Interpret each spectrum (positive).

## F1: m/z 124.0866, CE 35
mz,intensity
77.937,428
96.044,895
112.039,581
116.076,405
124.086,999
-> Tentative composition C6H10N3+. The spectrum may be mixed. Observed at 806 s.

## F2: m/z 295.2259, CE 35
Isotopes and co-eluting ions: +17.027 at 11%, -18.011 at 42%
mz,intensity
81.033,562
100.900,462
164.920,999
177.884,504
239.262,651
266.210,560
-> Tentative composition C18H31O3+. A better scan would help confirm this. Much of the strong signal is not assigned to this ion. Observed at 806 s.

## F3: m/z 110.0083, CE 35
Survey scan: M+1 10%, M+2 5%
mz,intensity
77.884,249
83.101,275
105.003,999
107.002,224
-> Likely magnesium adduct ion: MgC3H4NO2+. A better scan would help confirm this. (p = 0.94). Observed at 805 s.

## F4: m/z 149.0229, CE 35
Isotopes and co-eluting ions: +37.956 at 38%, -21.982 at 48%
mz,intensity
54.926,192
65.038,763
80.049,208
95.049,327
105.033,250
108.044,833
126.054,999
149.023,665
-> Composition C8H5O3+; not identified further. A better scan would help confirm this. Much of the strong signal is not assigned to this ion. Observed at 807 s.

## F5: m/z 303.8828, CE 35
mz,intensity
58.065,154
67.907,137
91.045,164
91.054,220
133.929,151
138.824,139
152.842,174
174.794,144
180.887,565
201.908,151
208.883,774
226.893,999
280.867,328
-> Likely inorganic or metal-containing ion. (p = 0.80). Observed at 806 s.

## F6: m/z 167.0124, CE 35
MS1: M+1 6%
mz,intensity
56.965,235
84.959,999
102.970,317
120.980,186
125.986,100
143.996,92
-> Likely inorganic or metal-containing ion. (p = 0.80). Observed at 809 s.

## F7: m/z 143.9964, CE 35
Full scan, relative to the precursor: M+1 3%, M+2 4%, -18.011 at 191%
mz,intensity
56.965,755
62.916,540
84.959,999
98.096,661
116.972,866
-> Likely inorganic or metal-containing ion. (p = 0.65). Observed at 805 s.

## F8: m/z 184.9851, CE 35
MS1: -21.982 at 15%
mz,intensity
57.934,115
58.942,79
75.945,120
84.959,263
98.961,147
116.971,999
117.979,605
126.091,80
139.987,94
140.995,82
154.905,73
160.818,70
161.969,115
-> Likely inorganic or metal-containing ion. (p = 0.80). Observed at 809 s.

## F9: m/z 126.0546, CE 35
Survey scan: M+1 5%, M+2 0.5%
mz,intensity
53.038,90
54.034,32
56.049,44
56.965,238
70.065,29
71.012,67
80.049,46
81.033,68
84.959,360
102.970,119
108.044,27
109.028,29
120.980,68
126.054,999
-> Likely formula C6H7NO2 ([M+H]+, ion C6H8NO2+). Observed at 807 s.

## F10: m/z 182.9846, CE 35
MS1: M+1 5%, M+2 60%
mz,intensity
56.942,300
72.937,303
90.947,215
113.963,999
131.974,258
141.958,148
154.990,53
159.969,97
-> Likely inorganic or metal-containing ion. (p = 0.80). Observed at 807 s.

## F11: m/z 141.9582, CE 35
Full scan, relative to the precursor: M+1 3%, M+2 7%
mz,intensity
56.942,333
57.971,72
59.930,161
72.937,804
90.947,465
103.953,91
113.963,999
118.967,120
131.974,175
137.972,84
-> Likely inorganic or metal-containing ion. (p = 0.80). Observed at 806 s.

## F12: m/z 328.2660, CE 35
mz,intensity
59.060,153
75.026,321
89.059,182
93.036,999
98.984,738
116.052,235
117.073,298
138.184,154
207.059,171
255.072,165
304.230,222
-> No annotation. The spectrum may be mixed. Observed at 805 s.

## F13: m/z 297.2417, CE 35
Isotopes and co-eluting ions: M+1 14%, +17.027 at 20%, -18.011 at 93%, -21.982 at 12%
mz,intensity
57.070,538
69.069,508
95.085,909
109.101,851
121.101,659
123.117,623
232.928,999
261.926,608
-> Tentative composition C18H33O3+. (p = 0.88). Observed at 809 s.
Assigned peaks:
- 123.117 C9H15+
- 121.101 C9H13+
- 109.101 C8H13+
- 95.085 C7H11+
- 69.069 C5H9+
- 57.070 C4H9+
Ranked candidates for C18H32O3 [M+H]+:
- CC(=O)OCCC1C(C)(O)CCC2C(C)(C)CCCC21C, p=0.14
- CC(C)=CCCC(C)=CCCC(C)OC(=O)OCC(C)C, p=0.08
- none of these, p=0.78

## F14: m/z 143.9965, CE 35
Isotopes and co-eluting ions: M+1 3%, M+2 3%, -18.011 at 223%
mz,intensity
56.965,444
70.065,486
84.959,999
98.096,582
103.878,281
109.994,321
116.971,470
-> Likely inorganic or metal-containing ion. A better scan would help confirm this. (p = 0.78). Observed at 808 s.

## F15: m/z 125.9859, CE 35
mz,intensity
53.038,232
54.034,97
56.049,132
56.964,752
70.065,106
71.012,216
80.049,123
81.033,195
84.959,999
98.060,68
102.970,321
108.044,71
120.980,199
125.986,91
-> Likely calcium adduct ion: CaC3H4NO2+. (p = 0.65) The spectrum may be mixed. Observed at 804 s.

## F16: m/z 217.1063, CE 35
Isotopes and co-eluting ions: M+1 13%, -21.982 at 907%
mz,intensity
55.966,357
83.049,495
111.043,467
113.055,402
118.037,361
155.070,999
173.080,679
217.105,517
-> Likely formula C10H16O5 ([M+H]+, ion C10H17O5+). (p = 0.77). Observed at 807 s.
Assigned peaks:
- 217.105 precursor
- 173.080 C8H13O4+ loss of C2H4O
- 155.070 C8H11O3+ loss of C2H6O2
- 111.043 C6H7O2+
- 83.049 C5H7O+
Ranked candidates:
- Lactone G (AA-DEG), O=C1CCCCC(=O)OCCOCCO1 as [M+H]+, p=0.30
- bis(2-hydroxyethyl) hexanedioate, O=C(CCCCC(=O)OCCO)OCCO as [M+H-H2O]+, p=0.17
- none of these, p=0.53

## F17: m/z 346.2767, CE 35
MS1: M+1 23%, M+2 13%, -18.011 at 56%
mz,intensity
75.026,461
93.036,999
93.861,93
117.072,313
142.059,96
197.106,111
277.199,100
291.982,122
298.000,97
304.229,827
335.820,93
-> Precursor loses C3H6 to 304.229. Formula candidates: C19H40NO2S+ (59% of fragment height). Observed at 807 s.

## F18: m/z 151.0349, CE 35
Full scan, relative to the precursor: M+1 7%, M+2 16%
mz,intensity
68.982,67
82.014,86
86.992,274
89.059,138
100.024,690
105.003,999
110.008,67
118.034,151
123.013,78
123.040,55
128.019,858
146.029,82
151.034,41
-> Likely magnesium adduct ion: MgC5H7N2O2+. (p = 0.79). Observed at 805 s.

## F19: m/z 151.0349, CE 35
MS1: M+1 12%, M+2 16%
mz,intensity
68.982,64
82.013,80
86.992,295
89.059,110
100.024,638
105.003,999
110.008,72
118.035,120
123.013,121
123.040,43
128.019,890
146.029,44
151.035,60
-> Likely magnesium adduct ion: MgC5H7N2O2+. (p = 0.79). Observed at 808 s.

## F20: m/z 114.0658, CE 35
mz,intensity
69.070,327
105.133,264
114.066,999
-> Tentative composition C4H8N3O+. A better scan would help confirm this. The spectrum may be mixed. Observed at 805 s.

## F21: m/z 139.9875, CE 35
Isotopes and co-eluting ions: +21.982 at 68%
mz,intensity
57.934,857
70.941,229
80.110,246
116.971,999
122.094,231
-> Likely inorganic or metal-containing ion. (p = 0.65). Observed at 805 s.

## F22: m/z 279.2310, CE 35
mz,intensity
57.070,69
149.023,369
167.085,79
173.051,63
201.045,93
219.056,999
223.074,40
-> Composition C18H31O2+; not identified further. A better scan would help confirm this. Much of the strong signal is not assigned to this ion. The spectrum may be mixed. Observed at 807 s.

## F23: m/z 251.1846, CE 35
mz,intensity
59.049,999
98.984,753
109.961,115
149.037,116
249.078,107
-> Tentative composition C12H27O5+. Much of the strong signal is not assigned to this ion. The spectrum may be mixed. Observed at 805 s.

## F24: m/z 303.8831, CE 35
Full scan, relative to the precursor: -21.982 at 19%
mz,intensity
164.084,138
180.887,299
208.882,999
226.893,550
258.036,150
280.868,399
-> Likely inorganic or metal-containing ion. (p = 0.80). Observed at 810 s.

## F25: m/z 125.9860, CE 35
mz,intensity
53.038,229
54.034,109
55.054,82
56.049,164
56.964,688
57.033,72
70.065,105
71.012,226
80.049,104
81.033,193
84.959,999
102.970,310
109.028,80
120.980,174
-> Likely calcium adduct ion: CaC3H4NO2+. (p = 0.65) The spectrum may be mixed. Observed at 807 s.

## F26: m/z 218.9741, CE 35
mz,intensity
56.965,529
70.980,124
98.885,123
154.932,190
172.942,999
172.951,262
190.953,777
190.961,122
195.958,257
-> Likely inorganic or metal-containing ion. (p = 0.80). Observed at 806 s.

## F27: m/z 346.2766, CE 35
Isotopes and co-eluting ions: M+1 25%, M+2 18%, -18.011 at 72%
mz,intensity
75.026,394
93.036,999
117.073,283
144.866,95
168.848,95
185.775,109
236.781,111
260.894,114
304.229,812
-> Precursor loses C3H6 to 304.229. Formula candidates: C19H40NO2S+ (65% of fragment height). Top candidate: [M+H]+ of C19H39NO2S. Assuming C19H40NO2S+: fragment formulas: 304.229 C16H34NO2S+, 117.073 C6H13S+, 93.036 C3H9OS+, 75.026 C3H7S+. Observed at 804 s.

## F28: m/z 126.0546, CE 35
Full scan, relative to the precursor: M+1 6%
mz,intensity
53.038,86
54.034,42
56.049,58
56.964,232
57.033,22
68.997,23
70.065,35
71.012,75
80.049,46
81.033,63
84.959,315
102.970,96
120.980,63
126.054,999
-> Likely formula C6H7NO2 ([M+H]+, ion C6H8NO2+). Observed at 804 s.

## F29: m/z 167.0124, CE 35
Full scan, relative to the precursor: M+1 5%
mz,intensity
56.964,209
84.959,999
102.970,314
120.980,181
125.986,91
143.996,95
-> Likely inorganic or metal-containing ion. (p = 0.80). Observed at 806 s.

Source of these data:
Species: Homo sapiens
Mass spectrometer: Obitrap ID-X Tribrid
This injection: material: tibial bone; decomposition stage: Fresh; clinical group: deceased body donor; time: 2-10 days (fresh, pre-placement); method: HILIC, positive ESI, metabolomics
Dataset: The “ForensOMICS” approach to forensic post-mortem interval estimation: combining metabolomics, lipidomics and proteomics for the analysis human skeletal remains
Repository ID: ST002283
